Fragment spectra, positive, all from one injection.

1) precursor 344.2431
60.0813,178 [C3H10N+];
67.0547,239 [C5H7+];
81.0701,574 [C6H9+];
85.0286,175 [C4H5O2+];
123.1169,817 [C9H15+];
141.1275,476 [C9H17O+];
144.1020,51 [C7H14NO2+];
145.0497,39 [C6H9O4+ loss of C12H25NO];
285.1693,73 [C15H25O5+ loss of C3H9N];
344.2436,999 [precursor]
Result: Likely formula C18H33NO5 ([M+H]+, ion C18H34NO5+). RT = 210 s

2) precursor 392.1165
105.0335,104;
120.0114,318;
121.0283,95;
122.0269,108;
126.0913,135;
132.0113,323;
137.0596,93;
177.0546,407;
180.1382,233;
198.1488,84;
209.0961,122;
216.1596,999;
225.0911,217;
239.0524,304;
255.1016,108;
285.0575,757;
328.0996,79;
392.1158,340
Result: Small ions: 126.0913 C7H12NO+. RT = 129 s

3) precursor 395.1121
85.0286,220 [C4H5O2+];
105.0335,253 [C7H5O+];
141.0183,117 [C6H5O4+];
194.0728,42;
209.0962,999 [C15H13O+ loss of C7H6O6];
210.0995,65;
237.0911,146 [C16H13O2+ loss of C6H6O5];
395.1129,51 [precursor]
Result: Tentatively Ketoprofen glucuronide, CC(C(=O)OC1OC(C(=O)O)C(O)C(O)C1O)c1cccc(C(=O)c2ccccc2)c1 or a related isomer (C22H22O9, [M+H-2H2O]+). RT = 204 s.
Structure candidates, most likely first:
Ketoprofen glucuronide, CC(C(=O)OC1OC(C(=O)O)C(O)C(O)C1O)c1cccc(C(=O)c2ccccc2)c1 as [M+H-2H2O]+, p=0.37
CC(C(=O)OCC(O)C1OC(=O)C(O)=C1O)c1cccc(C(=O)c2ccccc2)c1 as [M+H-H2O]+, p=0.11
none of these, p=0.52

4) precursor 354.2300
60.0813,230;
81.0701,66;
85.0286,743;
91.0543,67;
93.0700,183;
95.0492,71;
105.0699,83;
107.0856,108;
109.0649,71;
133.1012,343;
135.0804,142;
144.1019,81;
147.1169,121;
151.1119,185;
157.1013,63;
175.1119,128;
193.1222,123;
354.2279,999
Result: Small ions: 151.1119 C10H15O+, 147.1169 C11H15+, 144.1019 C7H14NO2+, 135.0804 C9H11O+, 133.1012 C10H13+, 109.0649 C7H9O+, 107.0856 C8H11+, 105.0699 C8H9+, 95.0492 C6H7O+, 93.0700 C7H9+, 91.0543 C7H7+, 85.0286 C4H5O2+, 81.0701 C6H9+, 60.0813 C3H10N+. Candidate ion formulas, none certain: C16H36NO5S+, score 0.12. RT = 172 s

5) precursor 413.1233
105.0336,256 [C7H5O+];
141.0183,71 [C6H5O4+];
209.0963,999 [C15H13O+];
210.0996,59;
237.0912,238 [C16H13O2+ loss of C6H8O6]
Result: Tentatively Ketoprofen glucuronide, CC(C(=O)OC1OC(C(=O)O)C(O)C(O)C1O)c1cccc(C(=O)c2ccccc2)c1 or a related isomer (C22H22O9, [M+H-H2O]+). RT = 212 s.
Structure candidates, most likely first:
Ketoprofen glucuronide, CC(C(=O)OC1OC(C(=O)O)C(O)C(O)C1O)c1cccc(C(=O)c2ccccc2)c1 as [M+H-H2O]+, p=0.53
CC(C(=O)OCC(O)C1OC(=O)C(O)=C1O)c1cccc(C(=O)c2ccccc2)c1 as [M+H]+, p=0.09
none of these, p=0.38

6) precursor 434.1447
210.0914,99 [C14H12NO+];
222.0916,535 [C15H12NO+];
240.1019,999 [C15H14NO2+ loss of C6H10O7];
241.1052,46;
258.1122,127 [C15H16NO3+ loss of C6H8O6]
Result: Tentatively Cc1c(CO)cccc1Nc1ccccc1C(=O)OC1OC(C(=O)O)C(O)C(O)C1O or a related isomer (C21H23NO9, [M+H]+). Likely class: Organooxygen compounds. RT = 182 s.
Structure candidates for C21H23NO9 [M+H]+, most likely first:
Cc1c(CO)cccc1Nc1ccccc1C(=O)OC1OC(C(=O)O)C(O)C(O)C1O, p=0.51
none of these, p=0.49

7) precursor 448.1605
105.0335,142 [C7H5O+];
209.0963,999 [C15H13O+];
210.0996,62;
237.0911,265 [C16H13O2+];
255.1016,404 [C16H15O3+ loss of C6H11NO6];
413.1235,41 [C22H21O8+ loss of H2O + NH3]
Result: [M+NH4]+ of C22H22O9; probably Ketoprofen glucuronide, CC(C(=O)OC1OC(C(=O)O)C(O)C(O)C1O)c1cccc(C(=O)c2ccccc2)c1 or a near isomer. Likely class: Benzene and substituted derivatives. RT = 218 s.
Structure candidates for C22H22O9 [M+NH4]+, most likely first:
Ketoprofen glucuronide, CC(C(=O)OC1OC(C(=O)O)C(O)C(O)C1O)c1cccc(C(=O)c2ccccc2)c1, p=0.74
CC(C(=O)OC1C(O)OC(C(=O)O)C(O)C1O)c1cccc(C(=O)c2ccccc2)c1, p=0.05
none of these, p=0.21

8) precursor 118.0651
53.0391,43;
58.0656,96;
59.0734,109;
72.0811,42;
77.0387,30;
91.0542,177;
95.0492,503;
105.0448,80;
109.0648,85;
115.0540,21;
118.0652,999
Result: Composition C8H8N+; not identified further. RT = 143 s

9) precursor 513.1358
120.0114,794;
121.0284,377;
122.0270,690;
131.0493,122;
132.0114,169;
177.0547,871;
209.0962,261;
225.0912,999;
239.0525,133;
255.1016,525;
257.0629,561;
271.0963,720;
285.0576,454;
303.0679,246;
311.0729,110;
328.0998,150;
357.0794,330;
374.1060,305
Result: Candidate ion formulas, none certain: C22H29N2O8S2+, score 0.27. RT = 129 s

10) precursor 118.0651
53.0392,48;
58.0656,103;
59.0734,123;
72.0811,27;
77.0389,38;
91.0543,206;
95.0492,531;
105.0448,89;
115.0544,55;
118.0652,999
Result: Composition C8H8N+; not identified further. RT = 154 s

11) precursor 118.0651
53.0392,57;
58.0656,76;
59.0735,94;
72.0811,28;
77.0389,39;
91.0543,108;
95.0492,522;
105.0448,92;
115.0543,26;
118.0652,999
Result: Composition C8H8N+; not identified further. RT = 175 s

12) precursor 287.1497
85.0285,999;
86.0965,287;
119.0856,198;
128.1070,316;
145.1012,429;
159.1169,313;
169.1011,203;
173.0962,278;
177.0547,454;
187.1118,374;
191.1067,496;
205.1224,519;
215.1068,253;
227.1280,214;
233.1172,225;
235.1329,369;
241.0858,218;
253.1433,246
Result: Precursor loses 3 H2O to 233.1172, C2H4O2 to 227.1280. Small ions: 128.1070 C7H14NO+, 119.0856 C9H11+, 86.0965 C5H12N+, 85.0285 C4H5O2+. RT = 168 s

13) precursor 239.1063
75.0266,61;
105.0336,61 [C7H5O+ loss of C9H10O];
165.0700,158 [C13H9+ loss of C3H6O2];
166.0778,157 [C13H10+•];
178.0778,251 [C14H10+•];
193.1012,999 [C15H13+ loss of CH2O2];
194.1052,43;
239.1068,586 [precursor]
Result: Likely formula C16H14O2 ([M+H]+, ion C16H15O2+). Likely class: Fluorenes. RT = 208 s.
Structure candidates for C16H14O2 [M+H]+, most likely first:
Cicloprofen, CC(C(=O)O)c1ccc2c(c1)Cc1ccccc1-2, p=0.30
none of these, p=0.70

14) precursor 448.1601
105.0335,247 [C7H5O+];
177.0547,54 [C10H9O3+];
209.0962,916 [C15H13O+];
210.0996,45;
255.1016,999 [C16H15O3+ loss of C6H11NO6];
256.1049,61
Result: [M+NH4]+ of C22H22O9; probably Ketoprofen glucuronide, CC(C(=O)OC1OC(C(=O)O)C(O)C(O)C1O)c1cccc(C(=O)c2ccccc2)c1 or a near isomer. RT = 207 s.
Structure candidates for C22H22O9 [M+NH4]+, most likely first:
Ketoprofen glucuronide, CC(C(=O)OC1OC(C(=O)O)C(O)C(O)C1O)c1cccc(C(=O)c2ccccc2)c1, p=0.75
CC(C(=O)OC1C(O)OC(C(=O)O)C(O)C1O)c1cccc(C(=O)c2ccccc2)c1, p=0.05
none of these, p=0.20

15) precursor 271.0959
121.0285,644 [C7H5O2+ loss of C9H10O2];
177.0546,123 [C10H9O3+ loss of C6H6O];
225.0913,999 [C15H13O2+ loss of CH2O2];
226.0946,69;
271.0963,308 [precursor]
Result: Tentatively 2-[3-(3-hydroxybenzoyl)phenyl]propanoic acid, CC(C(=O)O)c1cccc(C(=O)c2cccc(O)c2)c1 or a related isomer (C16H14O4, [M+H]+). RT = 208 s.
Structure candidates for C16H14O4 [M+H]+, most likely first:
2-[3-(3-hydroxybenzoyl)phenyl]propanoic acid, CC(C(=O)O)c1cccc(C(=O)c2cccc(O)c2)c1, p=0.09
2-[3-(4-hydroxybenzoyl)phenyl]propanoic acid, CC(C(=O)O)c1cccc(C(=O)c2ccc(O)cc2)c1, p=0.09
none of these, p=0.82

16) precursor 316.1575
93.0699,165 [C7H9+];
107.0855,168 [C8H11+];
122.0270,183 [C3H8NO2S+ loss of C12H18O2];
130.0499,111 [C5H8NO3+ loss of C10H18OS];
135.1168,999 [C10H15+ loss of C5H11NO4S];
136.1201,54;
164.0376,104 [C5H10NO3S+ loss of C10H16O];
170.0600,85 [C11H8NO+ loss of C4H18O3S]
Result: Ion formula probably C15H26NO4S+. RT = 164 s

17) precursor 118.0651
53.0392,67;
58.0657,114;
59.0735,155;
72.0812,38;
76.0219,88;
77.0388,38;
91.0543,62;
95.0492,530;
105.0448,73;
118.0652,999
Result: Composition C8H8N+; not identified further. RT = 186 s

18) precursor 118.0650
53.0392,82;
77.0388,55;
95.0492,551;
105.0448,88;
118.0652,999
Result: Ion formula probably C8H8N+. RT = 207 s

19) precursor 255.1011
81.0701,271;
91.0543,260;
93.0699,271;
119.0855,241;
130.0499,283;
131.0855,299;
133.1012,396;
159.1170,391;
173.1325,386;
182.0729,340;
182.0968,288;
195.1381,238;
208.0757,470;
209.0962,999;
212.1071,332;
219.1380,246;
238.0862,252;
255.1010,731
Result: Ion formula probably C16H15O3+. RT = 164 s

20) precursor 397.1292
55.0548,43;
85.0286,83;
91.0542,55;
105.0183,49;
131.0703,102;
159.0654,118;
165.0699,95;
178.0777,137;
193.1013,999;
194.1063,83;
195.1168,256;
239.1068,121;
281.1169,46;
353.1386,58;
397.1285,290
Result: Small ions: 159.0654 C7H11O4+, 131.0703 C6H11O3+, 91.0542 C7H7+, 85.0286 C4H5O2+. Candidate ion formulas, none certain: C22H21O7+, score 0.42. RT = 194 s

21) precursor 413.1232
85.0285,104 [C4H5O2+];
105.0335,220 [C7H5O+];
113.0233,65 [C5H5O3+];
141.0182,131 [C6H5O4+];
209.0962,999 [C15H13O+];
210.0995,59;
255.1015,460 [C16H15O3+ loss of C6H6O5]
Result: Tentatively Ketoprofen glucuronide, CC(C(=O)OC1OC(C(=O)O)C(O)C(O)C1O)c1cccc(C(=O)c2ccccc2)c1 or a related isomer (C22H22O9, [M+H-H2O]+). Likely class: Benzene and substituted derivatives. RT = 202 s.
Structure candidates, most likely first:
Ketoprofen glucuronide, CC(C(=O)OC1OC(C(=O)O)C(O)C(O)C1O)c1cccc(C(=O)c2ccccc2)c1 as [M+H-H2O]+, p=0.51
CC(C(=O)OCC(O)C1OC(=O)C(O)=C1O)c1cccc(C(=O)c2ccccc2)c1 as [M+H]+, p=0.09
none of these, p=0.40

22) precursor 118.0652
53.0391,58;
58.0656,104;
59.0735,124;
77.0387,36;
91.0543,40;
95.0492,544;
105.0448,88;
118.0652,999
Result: Ion formula probably C8H8N+. RT = 218 s

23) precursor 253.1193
70.0655,124 [C4H8N+ loss of C8H9NO4];
80.0497,123 [C5H6N+ loss of C7H11NO4];
95.0856,96 [C7H11+ loss of C5H6N2O4];
116.0706,268 [C5H10NO2+ loss of C7H7NO2];
120.0808,999 [C8H10N+ loss of C4H7NO4];
123.0805,109 [C8H11O+ loss of C4H6N2O3];
129.1022,197 [C6H13N2O+ loss of C6H4O3];
145.0285,104 [C9H5O2+ loss of C3H12N2O2];
147.0915,259 [C9H11N2+ loss of C3H6O4];
148.0757,753 [C9H10NO+ loss of C3H7NO3];
148.1119,102 [C10H14N+ loss of C2H3NO4];
165.1024,372 [C9H13N2O+ loss of C3H4O3];
177.0547,284 [C10H9O3+ loss of C2H8N2O];
179.1182,304 [C10H15N2O+ loss of C2H2O3];
183.1129,293 [C9H15N2O2+ loss of C3H2O2];
207.1134,233 [C11H15N2O2+ loss of CH2O2];
225.1236,264 [C11H17N2O3+ loss of CO];
235.1076,188 [C12H15N2O3+ loss of H2O]
Result: Ion formula probably C12H17N2O4+. RT = 138 s.
Structure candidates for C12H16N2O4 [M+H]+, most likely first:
CC(=O)NC(CCCn1cccc1C=O)C(=O)O (in silico), p=0.17
none of these, p=0.83

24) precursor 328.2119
60.0813,115 [C3H10N+];
83.0493,47 [C5H7O+];
85.0285,213 [C4H5O2+];
107.0855,44 [C8H11+];
125.0961,999 [C8H13O+];
137.0598,49 [C8H9O2+ loss of C9H21NO3];
145.0496,80 [C6H9O4+ loss of C11H21NO];
328.2117,503 [precursor]
Result: Ion formula probably C17H30NO5+. RT = 177 s

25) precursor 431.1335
105.0335,269 [C7H5O+];
209.0962,999 [C15H13O+];
210.0995,56;
237.0910,152 [C16H13O2+ loss of C6H10O7];
255.1015,323 [C16H15O3+ loss of C6H8O6]
Result: Tentatively Ketoprofen glucuronide, CC(C(=O)OC1OC(C(=O)O)C(O)C(O)C1O)c1cccc(C(=O)c2ccccc2)c1 or a related isomer (C22H22O9, [M+H]+). Likely class: Benzene and substituted derivatives. RT = 206 s.
Structure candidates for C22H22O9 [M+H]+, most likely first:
Ketoprofen glucuronide, CC(C(=O)OC1OC(C(=O)O)C(O)C(O)C1O)c1cccc(C(=O)c2ccccc2)c1, p=0.40
CC(C(=O)OC1C(O)OC(C(=O)O)C(O)C1O)c1cccc(C(=O)c2ccccc2)c1, p=0.07
CC(C(=O)OC1C(C(=O)O)OC(O)C(O)C1O)c1cccc(C(=O)c2ccccc2)c1, p=0.03
CC(C(=O)OC1C(O)C(O)OC(C(=O)O)C1O)c1cccc(C(=O)c2ccccc2)c1, p=0.03
none of these, p=0.47

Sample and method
Source: Homo sapiens
MS platform: Q Exactive
Preparation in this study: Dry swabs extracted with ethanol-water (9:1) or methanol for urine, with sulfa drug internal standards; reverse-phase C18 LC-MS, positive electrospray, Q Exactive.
This injection: clinical group: healthy; material: urine; extract: methanol; method: C18 positive ESI, Q Exactive
Title: Amerindians UrbanizationGradient
